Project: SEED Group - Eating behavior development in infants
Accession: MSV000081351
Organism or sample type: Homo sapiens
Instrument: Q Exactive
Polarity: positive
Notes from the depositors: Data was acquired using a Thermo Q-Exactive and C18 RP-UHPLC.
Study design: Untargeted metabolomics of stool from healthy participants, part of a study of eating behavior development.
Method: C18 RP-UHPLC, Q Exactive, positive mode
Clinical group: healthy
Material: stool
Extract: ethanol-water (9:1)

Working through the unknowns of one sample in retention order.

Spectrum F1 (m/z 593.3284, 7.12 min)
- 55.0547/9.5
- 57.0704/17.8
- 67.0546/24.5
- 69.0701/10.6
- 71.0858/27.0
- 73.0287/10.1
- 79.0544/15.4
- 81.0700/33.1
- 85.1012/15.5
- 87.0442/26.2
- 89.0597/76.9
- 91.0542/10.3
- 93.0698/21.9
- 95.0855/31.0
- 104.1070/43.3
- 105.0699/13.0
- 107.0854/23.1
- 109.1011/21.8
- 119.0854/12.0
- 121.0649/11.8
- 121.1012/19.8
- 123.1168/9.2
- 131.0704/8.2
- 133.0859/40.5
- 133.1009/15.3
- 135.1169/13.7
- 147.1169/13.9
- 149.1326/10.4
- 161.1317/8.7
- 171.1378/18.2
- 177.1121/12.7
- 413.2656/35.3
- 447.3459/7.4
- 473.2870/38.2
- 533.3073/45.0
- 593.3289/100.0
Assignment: Neutral losses: C2H4O2 to 533.3073, C6H12O6 to 413.2656. Small ions: 161.1317 C12H17+, 149.1326 C11H17+, 147.1169 C11H15+, 135.1169 C10H15+, 131.0704 C6H11O3+, 123.1168 C9H15+, 121.0649 C8H9O+, 119.0854 C9H11+, 109.1011 C8H13+, 107.0854 C8H11+, 105.0699 C8H9+, 104.1070 C5H14NO+, 95.0855 C7H11+, 93.0698 C7H9+, 91.0542 C7H7+, 89.0597 C4H9O2+, 87.0442 C4H7O2+, 85.1012 C6H13+, 81.0700 C6H9+, 79.0544 C6H7+, 73.0287 C3H5O2+, 71.0858 C5H11+, 69.0701 C5H9+, 67.0546 C5H7+, 57.0704 C4H9+, 55.0547 C4H7+. Possible markers: 104.1070 (choline), 89.0597 (polyethylene glycol unit). Ranked ion formulas (unconfirmed): C27H49N2O12+, score 0.14.

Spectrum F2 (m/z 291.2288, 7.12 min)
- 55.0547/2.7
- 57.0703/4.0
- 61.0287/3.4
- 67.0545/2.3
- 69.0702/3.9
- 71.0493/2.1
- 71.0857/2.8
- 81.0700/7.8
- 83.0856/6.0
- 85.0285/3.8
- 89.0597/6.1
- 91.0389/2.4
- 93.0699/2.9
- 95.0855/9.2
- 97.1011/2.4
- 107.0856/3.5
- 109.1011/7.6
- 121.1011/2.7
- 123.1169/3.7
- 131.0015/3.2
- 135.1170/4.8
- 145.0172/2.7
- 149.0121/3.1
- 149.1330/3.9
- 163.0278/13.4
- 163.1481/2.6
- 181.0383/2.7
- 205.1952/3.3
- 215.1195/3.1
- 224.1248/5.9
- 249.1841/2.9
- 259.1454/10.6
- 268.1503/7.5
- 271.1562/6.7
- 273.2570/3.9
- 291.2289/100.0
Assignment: The ion is C17H32NaO2+. This ion alone may not settle the call.
Annotated peaks: 291.2289 = C17H32NaO2+ (precursor) | 205.1952 = C15H25+ | 163.1481 = C12H19+ | 149.1330 = C11H17+ | 135.1170 = C10H15+ | 123.1169 = C9H15+ | 109.1011 = C8H13+ | 107.0856 = C8H11+ | 97.1011 = C7H13+ | 95.0855 = C7H11+ | 93.0699 = C7H9+ | 85.0285 = C4H5O2+ | 83.0856 = C6H11+ | 81.0700 = C6H9+ | 71.0857 = C5H11+ | 71.0493 = C4H7O+ | 69.0702 = C5H9+ | 67.0545 = C5H7+ | 61.0287 = C2H5O2+ | 57.0703 = C4H9+ | 55.0547 = C4H7+

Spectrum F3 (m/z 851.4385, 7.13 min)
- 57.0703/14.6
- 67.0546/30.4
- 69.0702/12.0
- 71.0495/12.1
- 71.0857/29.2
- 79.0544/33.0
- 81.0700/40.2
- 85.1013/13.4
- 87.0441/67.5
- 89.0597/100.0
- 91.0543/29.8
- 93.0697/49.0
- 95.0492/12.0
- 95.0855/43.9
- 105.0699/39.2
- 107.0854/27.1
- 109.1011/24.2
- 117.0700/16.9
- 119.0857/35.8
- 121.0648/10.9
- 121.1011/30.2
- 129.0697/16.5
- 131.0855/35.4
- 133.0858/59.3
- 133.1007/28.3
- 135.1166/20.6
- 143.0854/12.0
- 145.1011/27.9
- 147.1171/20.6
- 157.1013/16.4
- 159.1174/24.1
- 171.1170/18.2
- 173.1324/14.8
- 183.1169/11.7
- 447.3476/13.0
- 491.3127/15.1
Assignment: Small ions: 173.1324 C13H17+, 171.1170 C13H15+, 159.1174 C12H15+, 157.1013 C12H13+, 147.1171 C11H15+, 145.1011 C11H13+, 143.0854 C11H11+, 135.1166 C10H15+, 131.0855 C10H11+, 129.0697 C10H9+, 119.0857 C9H11+, 117.0700 C9H9+, 109.1011 C8H13+, 107.0854 C8H11+, 105.0699 C8H9+, 95.0855 C7H11+, 95.0492 C6H7O+, 93.0697 C7H9+, 91.0543 C7H7+, 89.0597 C4H9O2+, 87.0441 C4H7O2+, 85.1013 C6H13+, 81.0700 C6H9+, 79.0544 C6H7+, 71.0857 C5H11+, 71.0495 C4H7O+, 69.0702 C5H9+, 67.0546 C5H7+, 57.0703 C4H9+. Possible markers: 91.0543 (benzyl or tropylium), 89.0597 (polyethylene glycol unit). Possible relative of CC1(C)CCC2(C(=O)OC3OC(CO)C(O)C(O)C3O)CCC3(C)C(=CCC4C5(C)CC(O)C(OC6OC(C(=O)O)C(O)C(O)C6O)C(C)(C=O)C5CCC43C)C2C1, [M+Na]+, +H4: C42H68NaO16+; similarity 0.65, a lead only.

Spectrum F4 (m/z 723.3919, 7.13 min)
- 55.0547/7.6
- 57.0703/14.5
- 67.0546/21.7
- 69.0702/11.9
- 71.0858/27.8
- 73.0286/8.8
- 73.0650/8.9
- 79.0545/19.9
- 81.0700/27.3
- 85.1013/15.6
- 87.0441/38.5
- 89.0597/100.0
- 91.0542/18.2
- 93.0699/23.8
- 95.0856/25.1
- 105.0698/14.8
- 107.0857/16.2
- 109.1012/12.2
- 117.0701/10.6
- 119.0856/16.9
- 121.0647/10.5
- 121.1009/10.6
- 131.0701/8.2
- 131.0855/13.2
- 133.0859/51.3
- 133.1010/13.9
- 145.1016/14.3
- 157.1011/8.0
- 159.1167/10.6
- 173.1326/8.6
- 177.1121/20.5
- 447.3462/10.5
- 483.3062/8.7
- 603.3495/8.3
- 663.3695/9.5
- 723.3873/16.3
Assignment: Small ions: 173.1326 C13H17+, 159.1167 C12H15+, 157.1011 C12H13+, 145.1016 C11H13+, 131.0855 C10H11+, 119.0856 C9H11+, 117.0701 C9H9+, 109.1012 C8H13+, 107.0857 C8H11+, 105.0698 C8H9+, 95.0856 C7H11+, 93.0699 C7H9+, 91.0542 C7H7+, 89.0597 C4H9O2+, 87.0441 C4H7O2+, 85.1013 C6H13+, 81.0700 C6H9+, 79.0545 C6H7+, 73.0650 C4H9O+, 73.0286 C3H5O2+, 71.0858 C5H11+, 69.0702 C5H9+, 67.0546 C5H7+, 57.0703 C4H9+, 55.0547 C4H7+. Possible markers: 91.0542 (benzyl or tropylium), 89.0597 (polyethylene glycol unit). Ranked ion formulas (unconfirmed): C31H64O16P+, score 0.20; C38H59O13+, score 0.16.

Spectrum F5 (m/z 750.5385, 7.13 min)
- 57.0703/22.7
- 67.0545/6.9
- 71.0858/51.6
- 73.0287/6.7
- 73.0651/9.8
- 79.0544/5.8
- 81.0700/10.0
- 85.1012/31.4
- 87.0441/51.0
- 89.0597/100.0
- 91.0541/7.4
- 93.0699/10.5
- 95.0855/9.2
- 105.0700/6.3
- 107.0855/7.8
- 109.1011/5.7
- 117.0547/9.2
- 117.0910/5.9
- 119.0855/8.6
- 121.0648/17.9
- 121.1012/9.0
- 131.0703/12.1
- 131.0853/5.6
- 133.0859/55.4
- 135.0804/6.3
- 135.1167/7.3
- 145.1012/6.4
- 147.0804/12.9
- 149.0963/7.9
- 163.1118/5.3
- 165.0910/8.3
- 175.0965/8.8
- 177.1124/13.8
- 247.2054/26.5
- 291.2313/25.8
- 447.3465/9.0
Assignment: Small ions: 163.1118 C11H15O+, 149.0963 C10H13O+, 145.1012 C11H13+, 135.1167 C10H15+, 131.0853 C10H11+, 131.0703 C6H11O3+, 119.0855 C9H11+, 117.0547 C5H9O3+, 109.1011 C8H13+, 107.0855 C8H11+, 105.0700 C8H9+, 95.0855 C7H11+, 93.0699 C7H9+, 91.0541 C7H7+, 89.0597 C4H9O2+, 87.0441 C4H7O2+, 85.1012 C6H13+, 81.0700 C6H9+, 79.0544 C6H7+, 73.0651 C4H9O+, 73.0287 C3H5O2+, 71.0858 C5H11+, 67.0545 C5H7+, 57.0703 C4H9+. Possible markers: 89.0597 (polyethylene glycol unit). Ranked ion formulas (unconfirmed): C39H76NO12+, score 0.09.

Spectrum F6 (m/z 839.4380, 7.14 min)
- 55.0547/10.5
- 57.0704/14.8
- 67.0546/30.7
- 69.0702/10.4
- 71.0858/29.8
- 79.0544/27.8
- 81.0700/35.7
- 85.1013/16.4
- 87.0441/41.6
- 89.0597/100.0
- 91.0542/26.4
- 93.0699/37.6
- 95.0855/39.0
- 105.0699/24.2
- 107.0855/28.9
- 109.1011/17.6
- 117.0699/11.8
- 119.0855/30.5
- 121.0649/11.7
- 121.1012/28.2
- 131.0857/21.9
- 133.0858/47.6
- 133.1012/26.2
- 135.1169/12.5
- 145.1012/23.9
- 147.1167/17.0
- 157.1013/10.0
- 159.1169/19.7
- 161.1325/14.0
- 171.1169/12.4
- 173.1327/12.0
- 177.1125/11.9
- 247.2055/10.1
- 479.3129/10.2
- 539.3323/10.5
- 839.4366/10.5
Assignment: Small ions: 173.1327 C13H17+, 171.1169 C13H15+, 161.1325 C12H17+, 159.1169 C12H15+, 157.1013 C12H13+, 147.1167 C11H15+, 145.1012 C11H13+, 135.1169 C10H15+, 131.0857 C10H11+, 121.0649 C8H9O+, 119.0855 C9H11+, 117.0699 C9H9+, 109.1011 C8H13+, 107.0855 C8H11+, 105.0699 C8H9+, 95.0855 C7H11+, 93.0699 C7H9+, 91.0542 C7H7+, 89.0597 C4H9O2+, 87.0441 C4H7O2+, 85.1013 C6H13+, 81.0700 C6H9+, 79.0544 C6H7+, 71.0858 C5H11+, 69.0702 C5H9+, 67.0546 C5H7+, 57.0704 C4H9+, 55.0547 C4H7+. Possible markers: 91.0542 (benzyl or tropylium), 89.0597 (polyethylene glycol unit).

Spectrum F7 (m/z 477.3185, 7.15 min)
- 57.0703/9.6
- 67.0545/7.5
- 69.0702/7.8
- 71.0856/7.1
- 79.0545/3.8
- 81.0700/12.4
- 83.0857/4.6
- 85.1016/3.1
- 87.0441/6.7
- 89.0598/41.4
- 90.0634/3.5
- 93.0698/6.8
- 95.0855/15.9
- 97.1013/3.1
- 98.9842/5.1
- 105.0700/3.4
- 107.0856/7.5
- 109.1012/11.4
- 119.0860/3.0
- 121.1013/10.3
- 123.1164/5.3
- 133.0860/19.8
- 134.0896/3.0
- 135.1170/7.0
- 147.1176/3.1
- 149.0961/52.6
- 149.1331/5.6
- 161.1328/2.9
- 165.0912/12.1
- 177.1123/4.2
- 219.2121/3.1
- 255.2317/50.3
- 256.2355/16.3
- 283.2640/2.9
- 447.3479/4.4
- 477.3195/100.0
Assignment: Small ions: 161.1328 C12H17+, 149.1331 C11H17+, 149.0961 C10H13O+, 147.1176 C11H15+, 135.1170 C10H15+, 123.1164 C9H15+, 119.0860 C9H11+, 109.1012 C8H13+, 107.0856 C8H11+, 105.0700 C8H9+, 97.1013 C7H13+, 95.0855 C7H11+, 93.0698 C7H9+, 89.0598 C4H9O2+, 87.0441 C4H7O2+, 85.1016 C6H13+, 83.0857 C6H11+, 81.0700 C6H9+, 79.0545 C6H7+, 71.0856 C5H11+, 69.0702 C5H9+, 67.0545 C5H7+, 57.0703 C4H9+. Possible markers: 89.0598 (polyethylene glycol unit). Ranked ion formulas (unconfirmed): C28H45O6+, score 0.19.

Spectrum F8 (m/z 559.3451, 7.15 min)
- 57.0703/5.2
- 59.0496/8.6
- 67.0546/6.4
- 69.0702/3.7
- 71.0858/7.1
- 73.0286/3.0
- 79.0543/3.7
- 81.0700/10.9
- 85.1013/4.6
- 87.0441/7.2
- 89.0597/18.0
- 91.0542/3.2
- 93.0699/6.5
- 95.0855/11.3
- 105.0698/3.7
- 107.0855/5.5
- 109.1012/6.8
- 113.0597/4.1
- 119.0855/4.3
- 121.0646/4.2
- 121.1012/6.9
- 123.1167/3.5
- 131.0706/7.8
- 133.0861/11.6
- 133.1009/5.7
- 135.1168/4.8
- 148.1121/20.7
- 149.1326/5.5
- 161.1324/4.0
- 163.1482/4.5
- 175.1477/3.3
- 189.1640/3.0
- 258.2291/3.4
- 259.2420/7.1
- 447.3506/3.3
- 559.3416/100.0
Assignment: Small ions: 163.1482 C12H19+, 161.1324 C12H17+, 149.1326 C11H17+, 148.1121 C10H14N+, 135.1168 C10H15+, 131.0706 C6H11O3+, 123.1167 C9H15+, 119.0855 C9H11+, 109.1012 C8H13+, 107.0855 C8H11+, 105.0698 C8H9+, 95.0855 C7H11+, 93.0699 C7H9+, 91.0542 C7H7+, 89.0597 C4H9O2+, 87.0441 C4H7O2+, 85.1013 C6H13+, 81.0700 C6H9+, 79.0543 C6H7+, 73.0286 C3H5O2+, 71.0858 C5H11+, 69.0702 C5H9+, 67.0546 C5H7+, 59.0496 C3H7O+, 57.0703 C4H9+. Possible markers: 91.0542 (benzyl or tropylium), 89.0597 (polyethylene glycol unit).

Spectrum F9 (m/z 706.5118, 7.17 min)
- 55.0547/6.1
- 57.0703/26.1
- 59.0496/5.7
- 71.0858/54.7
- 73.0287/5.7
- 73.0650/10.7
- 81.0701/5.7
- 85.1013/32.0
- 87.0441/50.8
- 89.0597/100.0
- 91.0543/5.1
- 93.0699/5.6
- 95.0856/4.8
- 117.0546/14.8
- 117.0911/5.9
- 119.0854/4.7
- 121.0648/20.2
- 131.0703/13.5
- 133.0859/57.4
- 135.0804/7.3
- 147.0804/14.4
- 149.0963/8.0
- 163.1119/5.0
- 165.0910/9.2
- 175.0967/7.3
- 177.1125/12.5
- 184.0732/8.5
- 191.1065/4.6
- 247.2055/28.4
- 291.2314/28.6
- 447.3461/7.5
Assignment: Tentatively CCCCCCCCCc1ccc(OCCOCCOCCOCCOCCOCCOCCOCCOCCOCCOCC)cc1 or a related isomer (C37H68O11, [M+NH4]+).
Structure candidates for C37H68O11 [M+NH4]+, most likely first: 23% CCCCCCCCCc1ccc(OCCOCCOCCOCCOCCOCCOCCOCCOCCOCCOCC)cc1 | 4% CCCCCCCCCCCc1ccc(OCCOCCOCCOCCOCCOCCOCCOCCOCCOCCO)cc1 (in silico) | 73% not listed
Annotated peaks: 291.2314 = C19H31O2+ | 247.2055 = C17H27O+ | 191.1065 = C12H15O2+ | 175.0967 = C8H15O4+ | 165.0910 = C10H13O2+ | 163.1119 = C11H15O+ | 149.0963 = C10H13O+ | 147.0804 = C10H11O+ | 135.0804 = C9H11O+ | 131.0703 = C6H11O3+ | 121.0648 = C8H9O+ | 119.0854 = C9H11+ | 117.0911 = C6H13O2+ | 117.0546 = C5H9O3+ | 95.0856 = C7H11+ | 93.0699 = C7H9+ | 91.0543 = C7H7+ | 87.0441 = C4H7O2+ | 85.1013 = C6H13+ | 81.0701 = C6H9+ | 73.0650 = C4H9O+ | 73.0287 = C3H5O2+ | 71.0858 = C5H11+ | 59.0496 = C3H7O+ | 57.0703 = C4H9+ | 55.0547 = C4H7+

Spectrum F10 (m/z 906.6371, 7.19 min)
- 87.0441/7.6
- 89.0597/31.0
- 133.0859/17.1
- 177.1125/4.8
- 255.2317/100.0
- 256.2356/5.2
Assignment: Likely formula C44H88O17 ([M+NH4]+, ion C44H92NO17+).
Structure candidates for C44H88O17 [M+NH4]+, most likely first: 44% CCCCCCCCCCCCCC(=O)OCCOCCOCCOCCOCCOCCOCCOCCOCCOCCOCCOCCOCCOCCOCCO | 56% not listed
Annotated peaks: 255.2317 = C16H31O2+ | 177.1125 = C8H17O4+ | 89.0597 = C4H9O2+ | 87.0441 = C4H7O2+

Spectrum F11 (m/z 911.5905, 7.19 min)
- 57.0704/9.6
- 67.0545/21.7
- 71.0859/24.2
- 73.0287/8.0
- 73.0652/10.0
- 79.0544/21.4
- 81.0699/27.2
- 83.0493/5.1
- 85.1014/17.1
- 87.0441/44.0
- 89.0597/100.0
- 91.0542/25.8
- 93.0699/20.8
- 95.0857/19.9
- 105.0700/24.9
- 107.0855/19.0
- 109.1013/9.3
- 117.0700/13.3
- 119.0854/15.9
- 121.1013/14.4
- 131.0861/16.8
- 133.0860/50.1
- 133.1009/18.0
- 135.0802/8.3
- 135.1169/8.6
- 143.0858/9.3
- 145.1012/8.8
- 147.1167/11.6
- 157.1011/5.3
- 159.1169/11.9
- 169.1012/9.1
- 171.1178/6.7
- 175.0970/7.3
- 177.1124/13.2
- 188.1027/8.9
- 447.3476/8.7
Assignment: [M+Na]+ of C44H88O17; probably CCCCCCCCCCCCCC(=O)OCCOCCOCCOCCOCCOCCOCCOCCOCCOCCOCCOCCOCCOCCOCCO or a near isomer. Class: Fatty Acyls. This ion alone may not settle the call.
Annotated peaks: 447.3476 = C28H47O4+ | 177.1124 = C8H17O4+ | 175.0970 = C8H15O4+ | 171.1178 = C13H15+ | 169.1012 = C13H13+ | 159.1169 = C12H15+ | 157.1011 = C12H13+ | 147.1167 = C11H15+ | 145.1012 = C11H13+ | 143.0858 = C11H11+ | 135.1169 = C10H15+ | 135.0802 = C9H11O+ | 131.0861 = C10H11+ | 119.0854 = C9H11+ | 117.0700 = C9H9+ | 109.1013 = C8H13+ | 107.0855 = C8H11+ | 105.0700 = C8H9+ | 95.0857 = C7H11+ | 93.0699 = C7H9+ | 91.0542 = C7H7+ | 89.0597 = C4H9O2+ | 87.0441 = C4H7O2+ | 85.1014 = C6H13+ | 83.0493 = C5H7O+ | 81.0699 = C6H9+ | 79.0544 = C6H7+ | 73.0652 = C4H9O+ | 73.0287 = C3H5O2+ | 71.0859 = C5H11+ | 67.0545 = C5H7+ | 57.0704 = C4H9+

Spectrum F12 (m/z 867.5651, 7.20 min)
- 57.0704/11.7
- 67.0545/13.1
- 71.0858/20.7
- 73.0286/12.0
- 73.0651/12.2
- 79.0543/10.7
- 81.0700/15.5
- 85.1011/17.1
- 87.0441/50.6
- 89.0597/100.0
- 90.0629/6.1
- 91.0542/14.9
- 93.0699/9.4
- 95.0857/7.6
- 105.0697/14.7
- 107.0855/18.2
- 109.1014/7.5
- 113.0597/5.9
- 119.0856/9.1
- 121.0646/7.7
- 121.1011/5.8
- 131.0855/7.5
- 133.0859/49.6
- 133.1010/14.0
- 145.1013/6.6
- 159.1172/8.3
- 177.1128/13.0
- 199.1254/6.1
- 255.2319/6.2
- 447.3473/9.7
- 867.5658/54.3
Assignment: Tentatively CCCCCCCCCCCCCC(=O)OCCOCCOCCOCCOCCOCCOCCOCCOCCOCCOCCOCCOCCOCCO or a related isomer (C42H84O16, [M+Na]+). Class: Fatty Acyls. This ion alone may not settle the call.
Annotated peaks: 867.5658 = C42H84NaO16+ (precursor) | 447.3473 = C28H47O4+ | 255.2319 = C16H31O2+ | 177.1128 = C8H17O4+ | 159.1172 = C12H15+ | 145.1013 = C11H13+ | 131.0855 = C10H11+ | 121.0646 = C8H9O+ | 119.0856 = C9H11+ | 113.0597 = C6H9O2+ | 109.1014 = C8H13+ | 107.0855 = C8H11+ | 105.0697 = C8H9+ | 95.0857 = C7H11+ | 93.0699 = C7H9+ | 91.0542 = C7H7+ | 89.0597 = C4H9O2+ | 87.0441 = C4H7O2+ | 85.1011 = C6H13+ | 81.0700 = C6H9+ | 79.0543 = C6H7+ | 73.0651 = C4H9O+ | 73.0286 = C3H5O2+ | 71.0858 = C5H11+ | 67.0545 = C5H7+ | 57.0704 = C4H9+

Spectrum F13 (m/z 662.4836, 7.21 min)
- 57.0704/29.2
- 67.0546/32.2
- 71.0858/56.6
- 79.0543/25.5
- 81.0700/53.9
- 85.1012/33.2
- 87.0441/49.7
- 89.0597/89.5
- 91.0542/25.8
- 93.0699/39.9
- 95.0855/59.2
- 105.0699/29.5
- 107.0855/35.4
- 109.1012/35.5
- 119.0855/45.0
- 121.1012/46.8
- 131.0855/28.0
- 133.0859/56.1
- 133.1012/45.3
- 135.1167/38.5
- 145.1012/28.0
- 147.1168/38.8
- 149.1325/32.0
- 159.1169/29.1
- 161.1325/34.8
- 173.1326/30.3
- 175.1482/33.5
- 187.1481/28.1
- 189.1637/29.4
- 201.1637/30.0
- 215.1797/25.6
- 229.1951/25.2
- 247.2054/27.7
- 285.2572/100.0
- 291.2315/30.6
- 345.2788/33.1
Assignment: Ion formula probably C35H68NO10+.
Annotated peaks: 345.2788 = C23H37O2+ | 291.2315 = C19H31O2+ | 285.2572 = C21H33+ | 247.2054 = C17H27O+ | 229.1951 = C17H25+ | 215.1797 = C16H23+ | 201.1637 = C15H21+ | 189.1637 = C14H21+ | 187.1481 = C14H19+ | 175.1482 = C13H19+ | 173.1326 = C13H17+ | 161.1325 = C12H17+ | 159.1169 = C12H15+ | 149.1325 = C11H17+ | 147.1168 = C11H15+ | 145.1012 = C11H13+ | 135.1167 = C10H15+ | 131.0855 = C10H11+ | 119.0855 = C9H11+ | 109.1012 = C8H13+ | 107.0855 = C8H11+ | 105.0699 = C8H9+ | 95.0855 = C7H11+ | 93.0699 = C7H9+ | 91.0542 = C7H7+ | 87.0441 = C4H7O2+ | 85.1012 = C6H13+ | 81.0700 = C6H9+ | 79.0543 = C6H7+ | 71.0858 = C5H11+ | 67.0546 = C5H7+ | 57.0704 = C4H9+

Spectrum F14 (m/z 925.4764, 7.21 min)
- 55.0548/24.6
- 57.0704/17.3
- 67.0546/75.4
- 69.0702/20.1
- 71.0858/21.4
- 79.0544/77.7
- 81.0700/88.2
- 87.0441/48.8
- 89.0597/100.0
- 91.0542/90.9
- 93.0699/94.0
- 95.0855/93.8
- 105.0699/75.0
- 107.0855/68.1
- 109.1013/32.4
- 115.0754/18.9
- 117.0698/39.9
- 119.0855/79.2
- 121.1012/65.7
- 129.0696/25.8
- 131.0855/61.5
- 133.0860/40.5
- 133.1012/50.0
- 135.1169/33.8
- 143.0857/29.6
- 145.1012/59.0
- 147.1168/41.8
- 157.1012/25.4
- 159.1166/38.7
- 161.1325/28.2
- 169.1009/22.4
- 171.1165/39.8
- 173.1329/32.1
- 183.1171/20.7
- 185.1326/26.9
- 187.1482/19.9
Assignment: Small ions: 173.1329 C13H17+, 171.1165 C13H15+, 169.1009 C13H13+, 161.1325 C12H17+, 159.1166 C12H15+, 157.1012 C12H13+, 147.1168 C11H15+, 145.1012 C11H13+, 143.0857 C11H11+, 135.1169 C10H15+, 131.0855 C10H11+, 129.0696 C10H9+, 119.0855 C9H11+, 117.0698 C9H9+, 109.1013 C8H13+, 107.0855 C8H11+, 105.0699 C8H9+, 95.0855 C7H11+, 93.0699 C7H9+, 91.0542 C7H7+, 89.0597 C4H9O2+, 87.0441 C4H7O2+, 81.0700 C6H9+, 79.0544 C6H7+, 71.0858 C5H11+, 69.0702 C5H9+, 67.0546 C5H7+, 57.0704 C4H9+, 55.0548 C4H7+. Possible markers: 91.0542 (benzyl or tropylium), 89.0597 (polyethylene glycol unit).

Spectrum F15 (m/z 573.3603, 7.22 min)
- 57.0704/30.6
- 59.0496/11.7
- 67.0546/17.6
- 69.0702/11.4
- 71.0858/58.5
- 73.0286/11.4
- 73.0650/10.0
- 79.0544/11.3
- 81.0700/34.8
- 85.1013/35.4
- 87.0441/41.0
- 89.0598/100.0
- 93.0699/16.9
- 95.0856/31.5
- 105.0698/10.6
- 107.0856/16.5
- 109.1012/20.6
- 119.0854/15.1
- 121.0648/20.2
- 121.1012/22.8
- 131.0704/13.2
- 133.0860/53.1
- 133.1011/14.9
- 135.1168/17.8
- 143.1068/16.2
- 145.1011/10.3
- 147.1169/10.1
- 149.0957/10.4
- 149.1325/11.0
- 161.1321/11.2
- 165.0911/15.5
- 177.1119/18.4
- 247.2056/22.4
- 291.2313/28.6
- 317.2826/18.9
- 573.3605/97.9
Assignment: Likely formula C28H54O10 ([M+Na]+, ion C28H54NaO10+).
Annotated peaks: 573.3605 = C28H54NaO10+ (precursor) | 317.2826 = C20H38NaO+ | 291.2313 = C19H31O2+ | 247.2056 = C17H27O+ | 177.1119 = C8H17O4+ | 165.0911 = C10H13O2+ | 161.1321 = C12H17+ | 149.1325 = C11H17+ | 149.0957 = C10H13O+ | 147.1169 = C11H15+ | 145.1011 = C11H13+ | 143.1068 = C8H15O2+ | 135.1168 = C10H15+ | 131.0704 = C6H11O3+ | 121.0648 = C8H9O+ | 119.0854 = C9H11+ | 109.1012 = C8H13+ | 107.0856 = C8H11+ | 105.0698 = C8H9+ | 95.0856 = C7H11+ | 93.0699 = C7H9+ | 89.0598 = C4H9O2+ | 87.0441 = C4H7O2+ | 85.1013 = C6H13+ | 81.0700 = C6H9+ | 79.0544 = C6H7+ | 73.0650 = C4H9O+ | 73.0286 = C3H5O2+ | 71.0858 = C5H11+ | 69.0702 = C5H9+ | 67.0546 = C5H7+ | 59.0496 = C3H7O+ | 57.0704 = C4H9+

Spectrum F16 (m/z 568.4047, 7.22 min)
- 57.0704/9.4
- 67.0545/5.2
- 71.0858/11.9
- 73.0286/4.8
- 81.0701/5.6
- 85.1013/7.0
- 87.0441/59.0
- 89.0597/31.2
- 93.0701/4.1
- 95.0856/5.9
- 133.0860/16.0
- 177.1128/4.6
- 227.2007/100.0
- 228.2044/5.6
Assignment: Tentatively CCCCCCCCCCCC(=O)OCCOCCOCCOCCOCCOCCOCCC(=O)OC or a related isomer (C28H54O10, [M+NH4]+). Class: Fatty Acyls.
Structure candidates for C28H54O10 [M+NH4]+, most likely first: 41% CCCCCCCCCCCC(=O)OCCOCCOCCOCCOCCOCCOCCC(=O)OC | 26% CCCCCCCCCCCC(=O)OCCOCCOCCOCCOCCOCCOCCOC(C)=O | 33% not listed
Annotated peaks: 227.2007 = C14H27O2+ | 177.1128 = C8H17O4+ | 95.0856 = C7H11+ | 93.0701 = C7H9+ | 89.0597 = C4H9O2+ | 87.0441 = C4H7O2+ | 85.1013 = C6H13+ | 81.0701 = C6H9+ | 73.0286 = C3H5O2+ | 71.0858 = C5H11+ | 67.0545 = C5H7+ | 57.0704 = C4H9+
